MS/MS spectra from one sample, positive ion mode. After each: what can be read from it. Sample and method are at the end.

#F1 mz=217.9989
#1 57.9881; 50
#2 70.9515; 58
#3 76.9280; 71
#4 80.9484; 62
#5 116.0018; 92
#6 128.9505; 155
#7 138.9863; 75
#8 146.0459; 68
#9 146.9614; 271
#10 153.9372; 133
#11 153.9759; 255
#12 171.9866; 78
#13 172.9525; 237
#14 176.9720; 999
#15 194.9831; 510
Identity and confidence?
Reads as inorganic or metal-containing ion. RT = 303 s

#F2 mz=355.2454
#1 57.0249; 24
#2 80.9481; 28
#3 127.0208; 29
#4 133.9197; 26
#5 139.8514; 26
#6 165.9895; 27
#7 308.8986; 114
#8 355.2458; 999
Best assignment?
Ion formula C18H36NaO5+; adduct and structure open. This ion alone may not settle the call. RT = 303 s

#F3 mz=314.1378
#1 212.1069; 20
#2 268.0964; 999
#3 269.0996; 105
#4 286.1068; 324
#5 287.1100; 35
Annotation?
Likely Coumarin 314, CCOC(=O)c1cc2cc3c4c(c2oc1=O)CCCN4CCC3 (C18H19NO4, [M+H]+). Class: Coumarins and derivatives. RT = 317 s.
Chance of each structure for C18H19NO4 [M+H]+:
- Coumarin 314, CCOC(=O)c1cc2cc3c4c(c2oc1=O)CCCN4CCC3, p=0.89
- something else, p=0.11
Fragment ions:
- m/z 286.1068 C16H16NO4+ (loss of C2H4)
- m/z 268.0964 C16H14NO3+ (loss of C2H6O)

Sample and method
Instrument: Q Exactive
Preparation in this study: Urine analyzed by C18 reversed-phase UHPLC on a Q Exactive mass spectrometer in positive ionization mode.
Material: standard mix
Run type: standard
Method: C18 RP-UHPLC positive mode, Q Exactive
Project: SEED Grants - - Urine
Tags: GNPS, Urine, SEED Grants, Metabolomics
